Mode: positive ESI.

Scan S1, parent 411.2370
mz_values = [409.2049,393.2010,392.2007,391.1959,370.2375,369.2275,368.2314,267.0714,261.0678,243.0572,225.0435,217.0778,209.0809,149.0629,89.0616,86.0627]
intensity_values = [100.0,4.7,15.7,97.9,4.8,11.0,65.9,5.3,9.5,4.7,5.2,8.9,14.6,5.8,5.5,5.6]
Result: Neutral losses: C2H2O to 369.2275, HNCO to 368.2314. Small ions: 89.0616 C4H9O2+. It comes off at 161 s.

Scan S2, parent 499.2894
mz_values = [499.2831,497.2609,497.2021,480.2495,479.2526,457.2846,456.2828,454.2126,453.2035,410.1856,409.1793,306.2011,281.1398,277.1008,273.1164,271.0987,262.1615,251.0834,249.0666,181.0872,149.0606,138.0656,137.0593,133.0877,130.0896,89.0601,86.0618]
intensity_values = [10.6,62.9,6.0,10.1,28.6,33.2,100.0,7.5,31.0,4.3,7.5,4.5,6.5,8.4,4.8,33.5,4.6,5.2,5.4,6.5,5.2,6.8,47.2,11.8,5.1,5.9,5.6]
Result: Neutral losses: HNCO to 456.2828. Small ions: 89.0601 C4H9O2+, 86.0618 C4H8NO+. It comes off at 178 s.

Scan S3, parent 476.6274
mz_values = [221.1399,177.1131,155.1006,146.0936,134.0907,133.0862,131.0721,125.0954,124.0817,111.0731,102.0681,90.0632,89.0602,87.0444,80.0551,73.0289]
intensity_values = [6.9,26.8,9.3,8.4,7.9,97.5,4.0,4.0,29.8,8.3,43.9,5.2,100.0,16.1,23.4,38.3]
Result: Small ions: 89.0602 C4H9O2+, 87.0444 C4H7O2+, 73.0289 C3H5O2+. Commonly read as 89.0602 (polyethylene glycol unit), though other structures fit. It comes off at 255 s.

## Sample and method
Organism: Homo sapiens
Instrument: maXis
Preparation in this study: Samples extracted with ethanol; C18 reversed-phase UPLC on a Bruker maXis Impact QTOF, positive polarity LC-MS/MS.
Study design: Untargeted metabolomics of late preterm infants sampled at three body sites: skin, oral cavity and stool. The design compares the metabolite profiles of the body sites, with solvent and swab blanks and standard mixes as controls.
Method: C18 RP-UPLC maXis Impact positive mode
Clinical group: healthy late preterm infant
Material: oral cavity swab
